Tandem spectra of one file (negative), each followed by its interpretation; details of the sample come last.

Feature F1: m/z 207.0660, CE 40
59.013(10) C2H3O2- (loss of C9H8O2)
73.028(31) C3H5O2- (loss of C8H6O2)
75.002(11)
118.992(31)
119.049(2) C8H7O- (loss of C3H4O3)
127.050(3)
133.029(10) C8H5O2- (loss of C3H6O2)
133.049(3)
134.036(16)
135.044(33) C8H7O2- (loss of C3H4O2)
137.023(3) C7H5O3- (loss of C4H6O)
160.945(3)
161.022(9) C9H5O3- (loss of C2H6O)
161.047(44)
162.982(42)
163.076(2) C10H11O2- (loss of CO2)
179.034(19) C9H7O4- (loss of C2H4)
207.065(100) C11H11O4- precursor
Result: The ion is C11H11O4-. Likely class: Cinnamic acids and derivatives. The spectrum may be mixed. RT = 7.3 min

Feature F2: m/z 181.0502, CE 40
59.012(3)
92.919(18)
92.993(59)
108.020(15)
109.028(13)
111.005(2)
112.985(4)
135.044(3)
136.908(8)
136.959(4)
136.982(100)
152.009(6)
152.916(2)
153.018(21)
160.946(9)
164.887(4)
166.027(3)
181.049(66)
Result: The ion is C9H9O4-. Much of the strong signal is not assigned to this ion. The spectrum may be mixed. RT = 7.3 min

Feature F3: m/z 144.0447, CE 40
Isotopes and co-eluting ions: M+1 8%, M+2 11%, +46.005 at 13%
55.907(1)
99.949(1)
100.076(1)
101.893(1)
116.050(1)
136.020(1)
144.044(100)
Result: C9H6NO-; most likely C9H7NO as [M-H]-. No structure assigned. RT = 7.3 min

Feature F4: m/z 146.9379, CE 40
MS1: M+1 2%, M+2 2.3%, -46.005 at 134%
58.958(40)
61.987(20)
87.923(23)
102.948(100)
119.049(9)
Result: Likely inorganic or metal-containing ion. RT = 7.3 min

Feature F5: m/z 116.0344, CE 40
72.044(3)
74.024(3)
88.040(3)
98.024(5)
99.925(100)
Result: C4H6NO3-; most likely C4H7NO3 as [M-H]-. No structure assigned. The spectrum may be mixed. RT = 7.3 min

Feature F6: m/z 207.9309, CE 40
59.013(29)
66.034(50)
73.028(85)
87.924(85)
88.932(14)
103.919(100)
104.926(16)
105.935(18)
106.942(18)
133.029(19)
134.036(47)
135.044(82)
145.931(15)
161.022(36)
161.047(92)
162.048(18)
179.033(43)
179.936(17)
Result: Formula: undetermined. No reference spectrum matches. RT = 7.3 min

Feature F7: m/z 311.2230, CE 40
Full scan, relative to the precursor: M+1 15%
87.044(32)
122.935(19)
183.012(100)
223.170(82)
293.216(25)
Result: The ion is C18H31O4-. RT = 7.3 min

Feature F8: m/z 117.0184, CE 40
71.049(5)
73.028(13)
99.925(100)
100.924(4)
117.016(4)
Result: Best ion formula, uncertain: C4H5O4-. A better scan would help confirm this. The spectrum may be mixed. RT = 7.3 min

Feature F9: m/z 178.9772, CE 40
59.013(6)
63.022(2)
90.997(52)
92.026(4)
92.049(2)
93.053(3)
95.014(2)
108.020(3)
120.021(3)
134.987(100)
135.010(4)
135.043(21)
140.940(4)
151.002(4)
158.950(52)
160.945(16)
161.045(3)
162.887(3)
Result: Likely inorganic or metal-containing ion. The spectrum may be mixed. RT = 7.3 min

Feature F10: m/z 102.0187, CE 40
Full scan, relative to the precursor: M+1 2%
58.029(1)
59.013(25) C2H3O2- (loss of HNCO)
60.008(45) CH2NO2- (loss of C2H2O)
74.024(2) C2H4NO2- (loss of CO)
99.925(12)
102.018(100) C3H4NO3- precursor
Result: Best ion formula, uncertain: C3H4NO3-. RT = 7.3 min

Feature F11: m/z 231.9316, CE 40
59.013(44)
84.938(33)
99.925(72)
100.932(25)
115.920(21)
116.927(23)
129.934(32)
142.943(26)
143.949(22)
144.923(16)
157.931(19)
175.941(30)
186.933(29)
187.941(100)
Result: Likely inorganic or metal-containing ion. RT = 7.3 min

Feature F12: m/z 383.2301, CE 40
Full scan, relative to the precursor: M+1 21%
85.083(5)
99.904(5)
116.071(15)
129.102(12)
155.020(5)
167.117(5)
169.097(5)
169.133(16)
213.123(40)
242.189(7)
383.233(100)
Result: Small ions: 116.071 C5H10NO2-. Candidate ion formulas, none certain: C18H31N4O5-, score 0.44. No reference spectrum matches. RT = 7.3 min

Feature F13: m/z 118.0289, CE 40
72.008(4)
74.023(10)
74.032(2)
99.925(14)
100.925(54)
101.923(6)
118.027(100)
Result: Formula: undetermined. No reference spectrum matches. The spectrum may be mixed. RT = 7.3 min

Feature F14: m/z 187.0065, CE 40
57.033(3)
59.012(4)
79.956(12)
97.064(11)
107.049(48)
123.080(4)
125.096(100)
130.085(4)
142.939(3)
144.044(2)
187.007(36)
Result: C7H7O4S-; most likely C7H8O4S as [M-H]-. No structure assigned. The spectrum may be mixed. RT = 7.3 min

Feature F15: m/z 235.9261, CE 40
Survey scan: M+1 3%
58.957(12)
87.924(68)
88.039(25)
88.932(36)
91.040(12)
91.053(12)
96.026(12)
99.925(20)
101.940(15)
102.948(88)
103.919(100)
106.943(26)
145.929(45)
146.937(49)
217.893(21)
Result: Likely inorganic or metal-containing ion. RT = 7.3 min

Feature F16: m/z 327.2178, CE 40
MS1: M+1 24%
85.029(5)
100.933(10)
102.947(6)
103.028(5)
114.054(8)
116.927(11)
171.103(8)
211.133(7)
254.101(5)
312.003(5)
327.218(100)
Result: The ion is C18H31O5-. A better scan would help confirm this. RT = 7.3 min

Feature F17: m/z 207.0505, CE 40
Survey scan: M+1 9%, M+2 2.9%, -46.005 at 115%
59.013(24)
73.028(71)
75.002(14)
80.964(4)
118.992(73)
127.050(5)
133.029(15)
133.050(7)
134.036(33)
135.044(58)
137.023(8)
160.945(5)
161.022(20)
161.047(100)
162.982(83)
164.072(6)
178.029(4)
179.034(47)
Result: Best ion formula, uncertain: C7H11O7-. RT = 7.3 min

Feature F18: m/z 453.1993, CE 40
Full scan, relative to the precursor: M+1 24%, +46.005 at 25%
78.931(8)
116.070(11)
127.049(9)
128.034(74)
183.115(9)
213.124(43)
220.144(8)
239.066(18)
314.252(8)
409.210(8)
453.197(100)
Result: Likely magnesium adduct ion: MgC18H36NO8Cl-. RT = 7.3 min

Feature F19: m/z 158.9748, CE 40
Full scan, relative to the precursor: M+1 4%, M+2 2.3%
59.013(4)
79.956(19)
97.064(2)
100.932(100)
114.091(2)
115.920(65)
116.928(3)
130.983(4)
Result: Likely inorganic or metal-containing ion. RT = 7.3 min

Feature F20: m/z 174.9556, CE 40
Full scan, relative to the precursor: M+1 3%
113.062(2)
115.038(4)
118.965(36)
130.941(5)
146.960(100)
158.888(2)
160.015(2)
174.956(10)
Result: Likely inorganic or metal-containing ion. A better scan would help confirm this. RT = 7.3 min

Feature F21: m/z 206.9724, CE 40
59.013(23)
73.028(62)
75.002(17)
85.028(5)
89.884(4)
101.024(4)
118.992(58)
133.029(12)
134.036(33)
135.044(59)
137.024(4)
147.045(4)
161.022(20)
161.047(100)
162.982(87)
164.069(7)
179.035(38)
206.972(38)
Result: Mass differences fit CO2 to 162.982. Small ions: 59.013 C2H3O2-. Formula: undetermined. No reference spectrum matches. The spectrum may be mixed. RT = 7.3 min

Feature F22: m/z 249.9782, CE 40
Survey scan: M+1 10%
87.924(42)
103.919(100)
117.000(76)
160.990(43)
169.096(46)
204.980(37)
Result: Likely iron adduct ion: FeC7H6N4O3-. RT = 7.3 min

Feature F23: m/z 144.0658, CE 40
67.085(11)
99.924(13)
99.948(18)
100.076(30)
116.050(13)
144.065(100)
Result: Best ion formula, uncertain: C6H10NO3-. The spectrum may be mixed. RT = 7.3 min

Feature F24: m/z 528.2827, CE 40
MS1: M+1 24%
73.039(5)
91.887(5)
113.071(10) C5H9N2O-
130.086(12) C6H12NO2-
155.162(6)
170.093(10) C7H12N3O2-
183.149(17) C10H19N2O-
216.244(13) C12H30N3-
227.139(45) C11H19N2O3-
485.187(7)
498.959(5)
528.281(100) C27H38N5O6- precursor
Result: Tentatively CCC(C)C(NC(=O)C1CCCN1C(=O)C(Cc1ccccc1)NC(=O)C1CCCN1C(=O)CN)C(=O)O or a related isomer (C27H39N5O6, [M-H]-). Likely class: Polypeptides. A better scan would help confirm this. RT = 7.3 min.
Ranked candidates for C27H39N5O6 [M-H]-: CC(C)CC(NC(=O)C1CCCN1C(=O)C(Cc1ccccc1)NC(=O)C1CCCN1C(=O)CN)C(=O)O: 0.15; CCC(C)C(NC(=O)C1CCCN1C(=O)C(Cc1ccccc1)NC(=O)C1CCCN1C(=O)CN)C(=O)O: 0.08; not listed: 0.77

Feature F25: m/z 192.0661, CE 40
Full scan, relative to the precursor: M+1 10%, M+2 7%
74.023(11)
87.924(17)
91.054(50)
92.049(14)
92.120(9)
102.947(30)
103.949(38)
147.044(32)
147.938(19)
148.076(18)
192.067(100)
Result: Mass differences fit CO2 to 148.076, CH3NO to 147.044. Small ions: 74.023 C2H4NO2-. Formula: undetermined. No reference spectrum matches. RT = 7.3 min
